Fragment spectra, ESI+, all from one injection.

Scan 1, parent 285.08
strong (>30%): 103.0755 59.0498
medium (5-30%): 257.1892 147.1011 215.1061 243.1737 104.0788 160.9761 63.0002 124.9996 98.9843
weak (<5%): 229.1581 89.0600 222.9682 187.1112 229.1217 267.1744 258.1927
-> Fragments with one fitting formula: 147.1011 C7H15O3+, 103.0755 C5H11O2+. tR 21.1 min.

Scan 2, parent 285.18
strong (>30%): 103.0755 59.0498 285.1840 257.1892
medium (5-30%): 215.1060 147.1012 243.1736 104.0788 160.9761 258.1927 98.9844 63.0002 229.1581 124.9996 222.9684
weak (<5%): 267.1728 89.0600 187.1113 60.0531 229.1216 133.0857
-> Fragments with one fitting formula: 147.1012 C7H15O3+, 103.0755 C5H11O2+. tR 21.1 min.

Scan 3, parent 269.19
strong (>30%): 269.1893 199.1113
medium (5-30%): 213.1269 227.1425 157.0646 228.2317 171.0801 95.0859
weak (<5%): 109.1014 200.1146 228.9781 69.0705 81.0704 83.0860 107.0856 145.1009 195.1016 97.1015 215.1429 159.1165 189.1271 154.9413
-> Fragments with one fitting formula: 159.1165 C12H15+, 145.1009 C11H13+, 109.1014 C8H13+, 107.0856 C8H11+, 97.1015 C7H13+, 95.0859 C7H11+. tR 21.2 min.

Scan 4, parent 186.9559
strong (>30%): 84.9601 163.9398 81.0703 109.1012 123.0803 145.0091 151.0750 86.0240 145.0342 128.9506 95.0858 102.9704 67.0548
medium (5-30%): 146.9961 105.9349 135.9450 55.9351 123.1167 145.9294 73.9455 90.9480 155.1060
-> No confident match or formula. tR 21.2 min.

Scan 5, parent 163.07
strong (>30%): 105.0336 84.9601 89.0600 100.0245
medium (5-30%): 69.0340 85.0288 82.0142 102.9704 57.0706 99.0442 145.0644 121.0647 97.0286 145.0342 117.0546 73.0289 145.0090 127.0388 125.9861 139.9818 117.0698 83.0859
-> Fragments with one fitting formula: 117.0546 C5H9O3+, 89.0600 C4H9O2+, 85.0288 C4H5O2+. Commonly read as 89.0600 (polyethylene glycol unit), though other structures fit. tR 21.4 min.

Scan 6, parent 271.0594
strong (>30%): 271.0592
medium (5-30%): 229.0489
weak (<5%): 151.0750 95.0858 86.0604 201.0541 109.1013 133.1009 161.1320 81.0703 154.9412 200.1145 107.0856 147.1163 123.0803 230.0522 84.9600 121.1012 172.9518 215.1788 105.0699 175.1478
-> Fragments with one fitting formula: 105.0699 C8H9+, 86.0604 C4H8NO+. tR 21.8 min.

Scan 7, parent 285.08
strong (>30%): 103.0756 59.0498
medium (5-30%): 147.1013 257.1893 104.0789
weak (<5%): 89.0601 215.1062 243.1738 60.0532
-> Fragments with one fitting formula: 147.1013 C7H15O3+, 103.0756 C5H11O2+. tR 21.8 min.

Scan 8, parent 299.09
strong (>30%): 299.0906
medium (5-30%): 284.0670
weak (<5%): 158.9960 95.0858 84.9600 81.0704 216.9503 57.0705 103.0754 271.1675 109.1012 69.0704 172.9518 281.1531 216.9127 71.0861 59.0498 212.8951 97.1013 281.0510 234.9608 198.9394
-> Fragments with one fitting formula: 109.1012 C8H13+, 103.0754 C5H11O2+, 97.1013 C7H13+, 95.0858 C7H11+. tR 21.8 min.

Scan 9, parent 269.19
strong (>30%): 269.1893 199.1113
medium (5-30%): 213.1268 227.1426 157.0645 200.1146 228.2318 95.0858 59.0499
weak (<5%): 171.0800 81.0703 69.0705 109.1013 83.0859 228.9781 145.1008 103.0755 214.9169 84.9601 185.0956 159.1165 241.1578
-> Fragments with one fitting formula: 159.1165 C12H15+, 145.1008 C11H13+, 109.1013 C8H13+, 95.0858 C7H11+. tR 21.9 min.

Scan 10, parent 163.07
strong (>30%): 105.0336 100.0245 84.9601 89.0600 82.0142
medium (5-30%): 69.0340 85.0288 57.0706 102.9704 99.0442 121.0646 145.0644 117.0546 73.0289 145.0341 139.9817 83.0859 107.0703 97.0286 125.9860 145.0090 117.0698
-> Fragments with one fitting formula: 117.0546 C5H9O3+, 107.0703 C4H11O3+, 89.0600 C4H9O2+, 85.0288 C4H5O2+. Commonly read as 89.0600 (polyethylene glycol unit), though other structures fit. tR 22.1 min.

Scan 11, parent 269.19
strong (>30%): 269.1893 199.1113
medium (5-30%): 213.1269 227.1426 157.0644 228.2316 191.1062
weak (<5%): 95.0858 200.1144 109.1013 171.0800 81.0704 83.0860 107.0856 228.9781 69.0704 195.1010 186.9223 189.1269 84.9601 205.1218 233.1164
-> Fragments with one fitting formula: 109.1013 C8H13+, 107.0856 C8H11+, 95.0858 C7H11+. tR 22.6 min.

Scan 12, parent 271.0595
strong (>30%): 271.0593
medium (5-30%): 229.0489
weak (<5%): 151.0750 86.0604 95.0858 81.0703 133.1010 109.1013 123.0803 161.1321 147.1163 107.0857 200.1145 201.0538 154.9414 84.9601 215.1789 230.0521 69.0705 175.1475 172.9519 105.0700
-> Fragments with one fitting formula: 105.0700 C8H9+, 86.0604 C4H8NO+. tR 22.8 min.

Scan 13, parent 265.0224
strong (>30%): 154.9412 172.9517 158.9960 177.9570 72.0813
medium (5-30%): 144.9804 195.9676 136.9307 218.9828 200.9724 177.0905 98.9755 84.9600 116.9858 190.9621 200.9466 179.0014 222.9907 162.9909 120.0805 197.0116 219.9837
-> Not annotated. tR 23.0 min.

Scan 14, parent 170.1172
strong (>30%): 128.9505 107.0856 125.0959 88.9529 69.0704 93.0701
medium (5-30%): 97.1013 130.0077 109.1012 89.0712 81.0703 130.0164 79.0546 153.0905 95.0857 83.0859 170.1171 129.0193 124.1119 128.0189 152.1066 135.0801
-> Fragments with one fitting formula: 152.1066 C9H14NO+, 125.0959 C8H13O+, 124.1119 C8H14N+, 109.1012 C8H13+, 107.0856 C8H11+, 97.1013 C7H13+, 95.0857 C7H11+, 93.0701 C7H9+, 83.0859 C6H11+. tR 23.3 min.

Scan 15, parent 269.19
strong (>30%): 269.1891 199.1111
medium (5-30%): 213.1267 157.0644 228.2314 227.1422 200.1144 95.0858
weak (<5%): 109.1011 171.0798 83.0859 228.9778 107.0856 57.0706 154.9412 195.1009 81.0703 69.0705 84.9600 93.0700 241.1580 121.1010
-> Fragments with one fitting formula: 171.0798 C12H11O+, 109.1011 C8H13+, 107.0856 C8H11+, 95.0858 C7H11+, 93.0700 C7H9+, 83.0859 C6H11+. tR 23.3 min.

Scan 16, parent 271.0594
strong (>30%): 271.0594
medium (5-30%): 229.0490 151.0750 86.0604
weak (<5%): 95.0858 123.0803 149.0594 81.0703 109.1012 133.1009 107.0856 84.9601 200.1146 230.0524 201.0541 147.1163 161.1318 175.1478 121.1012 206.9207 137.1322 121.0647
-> Fragments with one fitting formula: 121.0647 C8H9O+. tR 23.4 min.

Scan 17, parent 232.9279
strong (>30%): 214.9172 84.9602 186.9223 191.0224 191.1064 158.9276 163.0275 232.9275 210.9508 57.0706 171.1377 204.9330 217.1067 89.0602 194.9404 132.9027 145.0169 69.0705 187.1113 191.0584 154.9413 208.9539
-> Unknown. tR 23.7 min.

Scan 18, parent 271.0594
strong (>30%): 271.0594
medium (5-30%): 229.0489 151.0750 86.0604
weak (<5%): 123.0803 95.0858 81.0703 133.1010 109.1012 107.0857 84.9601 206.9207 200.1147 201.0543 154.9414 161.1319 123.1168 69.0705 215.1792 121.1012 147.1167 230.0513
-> Unknown. tR 24.1 min.

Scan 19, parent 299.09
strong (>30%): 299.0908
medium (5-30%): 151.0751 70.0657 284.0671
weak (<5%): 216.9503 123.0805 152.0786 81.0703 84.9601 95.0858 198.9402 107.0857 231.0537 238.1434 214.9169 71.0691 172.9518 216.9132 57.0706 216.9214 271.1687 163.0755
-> Fragments with one fitting formula: 151.0751 C9H11O2+, 123.0805 C8H11O+, 107.0857 C8H11+, 95.0858 C7H11+. tR 24.3 min.

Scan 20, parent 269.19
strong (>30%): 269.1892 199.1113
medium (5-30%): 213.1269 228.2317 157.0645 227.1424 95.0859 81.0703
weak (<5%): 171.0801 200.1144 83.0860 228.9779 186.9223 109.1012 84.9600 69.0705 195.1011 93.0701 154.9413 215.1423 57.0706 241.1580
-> Fragments with one fitting formula: 109.1012 C8H13+, 95.0859 C7H11+, 93.0701 C7H9+. tR 24.3 min.

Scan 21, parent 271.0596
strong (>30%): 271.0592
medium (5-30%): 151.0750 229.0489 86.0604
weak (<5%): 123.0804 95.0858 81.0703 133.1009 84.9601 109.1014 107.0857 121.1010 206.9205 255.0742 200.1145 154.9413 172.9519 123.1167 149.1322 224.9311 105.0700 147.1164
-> Fragments with one fitting formula: 105.0700 C8H9+, 86.0604 C4H8NO+. tR 24.8 min.

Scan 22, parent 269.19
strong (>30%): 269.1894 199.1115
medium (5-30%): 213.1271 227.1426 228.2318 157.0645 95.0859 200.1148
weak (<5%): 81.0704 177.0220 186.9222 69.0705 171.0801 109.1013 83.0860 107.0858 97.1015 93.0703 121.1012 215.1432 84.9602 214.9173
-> Fragments with one fitting formula: 109.1013 C8H13+, 107.0858 C8H11+, 97.1015 C7H13+. tR 25.0 min.

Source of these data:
Species: Aspergillus wentii
Mass spectrometer: Q Exactive
Study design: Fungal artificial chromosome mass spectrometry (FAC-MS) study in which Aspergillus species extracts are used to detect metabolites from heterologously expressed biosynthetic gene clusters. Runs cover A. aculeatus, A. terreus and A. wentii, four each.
Project: FAC-MS A terreus
